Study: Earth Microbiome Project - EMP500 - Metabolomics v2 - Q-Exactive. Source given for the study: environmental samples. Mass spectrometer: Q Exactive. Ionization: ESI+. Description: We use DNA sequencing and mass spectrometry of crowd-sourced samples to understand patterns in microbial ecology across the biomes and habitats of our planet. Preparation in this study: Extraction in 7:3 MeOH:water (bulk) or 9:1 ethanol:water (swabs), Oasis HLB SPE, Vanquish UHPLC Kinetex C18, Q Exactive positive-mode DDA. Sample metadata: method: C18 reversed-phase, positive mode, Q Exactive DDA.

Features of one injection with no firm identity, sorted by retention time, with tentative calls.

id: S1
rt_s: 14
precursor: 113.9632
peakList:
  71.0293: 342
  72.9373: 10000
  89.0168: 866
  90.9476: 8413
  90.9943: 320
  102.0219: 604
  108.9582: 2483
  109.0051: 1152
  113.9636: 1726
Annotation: Reads as iron adduct ion (FeC2H4NO+). Estimated probability 0.97.

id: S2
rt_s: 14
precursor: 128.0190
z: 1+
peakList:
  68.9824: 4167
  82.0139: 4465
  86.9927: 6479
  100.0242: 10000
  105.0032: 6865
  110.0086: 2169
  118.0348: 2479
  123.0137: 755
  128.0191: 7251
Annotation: Reads as magnesium adduct ion (MgC3H6NO3+). Estimated probability 0.73.

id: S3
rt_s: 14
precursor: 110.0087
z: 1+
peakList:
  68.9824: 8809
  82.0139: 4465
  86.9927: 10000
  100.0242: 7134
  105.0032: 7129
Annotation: Reads as magnesium adduct ion (MgC3H4NO2+). Estimated probability 0.97.

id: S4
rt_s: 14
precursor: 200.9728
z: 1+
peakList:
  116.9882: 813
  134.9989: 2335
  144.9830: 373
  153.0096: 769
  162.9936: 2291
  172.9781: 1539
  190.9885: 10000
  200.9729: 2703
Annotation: Reads as calcium adduct ion (CaC8H3NO3+). Estimated probability 0.93.

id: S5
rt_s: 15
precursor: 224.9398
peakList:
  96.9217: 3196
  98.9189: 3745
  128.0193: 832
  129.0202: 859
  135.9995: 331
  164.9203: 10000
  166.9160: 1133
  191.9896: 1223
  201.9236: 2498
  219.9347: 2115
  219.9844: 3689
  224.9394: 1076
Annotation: Reads as inorganic or metal-containing ion. Estimated probability 0.80.

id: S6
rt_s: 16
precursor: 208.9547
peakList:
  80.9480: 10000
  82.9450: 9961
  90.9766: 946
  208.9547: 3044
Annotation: Reads as inorganic or metal-containing ion. Estimated probability 0.80.

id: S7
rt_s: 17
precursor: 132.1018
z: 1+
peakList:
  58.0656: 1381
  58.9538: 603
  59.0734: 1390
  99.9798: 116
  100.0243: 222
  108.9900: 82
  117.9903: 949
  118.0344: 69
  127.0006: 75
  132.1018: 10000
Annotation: C6H14NO2+; most likely C6H13NO2 as [M+H]+. No structure assigned. Estimated probability 0.90.
Fragment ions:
58.0656 C3H8N+ loss of C3H6O2
132.1018 C6H14NO2+ precursor
Chance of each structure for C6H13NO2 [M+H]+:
Alanine betaine, CC(C(=O)[O-])[N+](C)(C)C (0.16)
other (0.84)

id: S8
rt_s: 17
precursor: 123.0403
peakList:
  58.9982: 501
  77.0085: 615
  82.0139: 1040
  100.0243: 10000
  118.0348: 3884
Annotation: Reads as magnesium adduct ion (MgC4H7N2O+). Estimated probability 0.89.

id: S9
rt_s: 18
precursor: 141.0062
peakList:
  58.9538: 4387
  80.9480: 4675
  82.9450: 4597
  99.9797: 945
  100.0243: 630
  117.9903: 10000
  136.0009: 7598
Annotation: Reads as magnesium adduct ion (MgC4H6N2Cl+). Estimated probability 0.69.

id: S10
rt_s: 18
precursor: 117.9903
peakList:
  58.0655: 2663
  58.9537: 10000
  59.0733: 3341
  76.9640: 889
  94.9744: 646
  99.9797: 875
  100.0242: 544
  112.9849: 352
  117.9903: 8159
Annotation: Reads as magnesium adduct ion (MgC2H5NOCl+). Estimated probability 0.74.

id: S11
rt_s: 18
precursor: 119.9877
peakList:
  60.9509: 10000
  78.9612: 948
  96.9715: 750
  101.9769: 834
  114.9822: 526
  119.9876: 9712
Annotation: Reads as inorganic or metal-containing ion. Estimated probability 0.80.

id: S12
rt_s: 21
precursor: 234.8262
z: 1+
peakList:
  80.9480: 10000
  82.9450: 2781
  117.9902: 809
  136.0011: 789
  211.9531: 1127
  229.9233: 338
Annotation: Reads as inorganic or metal-containing ion. Estimated probability 0.80.

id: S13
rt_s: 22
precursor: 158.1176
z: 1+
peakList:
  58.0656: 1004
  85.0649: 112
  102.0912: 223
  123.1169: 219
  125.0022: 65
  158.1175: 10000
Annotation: C8H16NO2+; most likely C8H15NO2 as [M+H]+. No structure assigned. Estimated probability 0.71.
Fragment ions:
58.0656 C3H8N+ loss of C5H8O2
85.0649 C5H9O+ loss of C3H7NO
102.0912 C5H12NO+ loss of C3H4O
158.1175 C8H16NO2+ precursor
Chance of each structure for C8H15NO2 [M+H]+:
N-(3-hydroxypropyl)-3-methylbut-2-enamide, CC(C)=CC(=O)NCCCO (0.06)
N-(3-hydroxypropyl)-2-methylbut-2-enamide, CC=C(C)C(=O)NCCCO (0.04)
other (0.90)

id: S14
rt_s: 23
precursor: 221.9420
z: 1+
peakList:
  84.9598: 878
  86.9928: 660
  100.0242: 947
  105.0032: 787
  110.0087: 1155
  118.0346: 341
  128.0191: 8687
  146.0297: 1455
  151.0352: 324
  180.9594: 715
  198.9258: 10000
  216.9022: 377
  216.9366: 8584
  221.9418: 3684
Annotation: Reads as metal adduct ion. Estimated probability 0.58.

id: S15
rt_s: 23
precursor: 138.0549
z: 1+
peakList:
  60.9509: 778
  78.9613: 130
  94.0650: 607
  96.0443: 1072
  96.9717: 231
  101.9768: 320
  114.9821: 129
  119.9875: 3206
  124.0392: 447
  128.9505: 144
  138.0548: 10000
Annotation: The ion is C7H8NO2+.

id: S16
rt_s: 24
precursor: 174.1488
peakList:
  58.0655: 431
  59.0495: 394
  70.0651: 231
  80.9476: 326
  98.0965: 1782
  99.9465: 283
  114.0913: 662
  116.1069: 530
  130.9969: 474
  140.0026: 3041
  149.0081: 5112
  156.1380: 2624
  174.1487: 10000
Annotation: Best ion formula, uncertain: C9H20NO2+.

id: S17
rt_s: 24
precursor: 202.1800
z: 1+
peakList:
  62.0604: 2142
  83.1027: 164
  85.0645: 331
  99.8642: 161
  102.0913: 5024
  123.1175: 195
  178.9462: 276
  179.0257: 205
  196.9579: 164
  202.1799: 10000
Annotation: [M+H]+ of C11H23NO2, probably 4-Hydroxy-1-(2-hydroxyethyl)-2,2,6,6-tetramethylpiperidine, CC1(C)CC(O)CC(C)(C)N1CCO. Estimated probability 0.78.
Fragment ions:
62.0604 C2H8NO+ loss of C9H16O
85.0645 C5H9O+ loss of C6H15NO
102.0913 C5H12NO+ loss of C6H12O
202.1799 C11H24NO2+ precursor
Chance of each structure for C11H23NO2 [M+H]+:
4-Hydroxy-1-(2-hydroxyethyl)-2,2,6,6-tetramethylpiperidine, CC1(C)CC(O)CC(C)(C)N1CCO (0.78)
1-(2-hydroxyethyl)-2,2,5,6-tetramethylpiperidin-4-ol, CC1C(O)CC(C)(C)N(CCO)C1C (0.04)
1-(2-hydroxyethyl)-2,2,5,5-tetramethylpiperidin-4-ol, CC1(C)CN(CCO)C(C)(C)CC1O (0.04)
other (0.14)

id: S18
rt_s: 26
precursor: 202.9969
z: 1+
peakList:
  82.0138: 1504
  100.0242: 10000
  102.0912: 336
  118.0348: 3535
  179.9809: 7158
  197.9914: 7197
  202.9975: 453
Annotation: Reads as magnesium adduct ion (MgC4H7N2O4S+). Estimated probability 0.50.

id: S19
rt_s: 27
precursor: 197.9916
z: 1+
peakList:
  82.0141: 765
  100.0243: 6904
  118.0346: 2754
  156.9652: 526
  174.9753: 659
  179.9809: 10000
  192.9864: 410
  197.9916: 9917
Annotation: Losses from the precursor: H2O to 179.9809, SO3 to 118.0346.
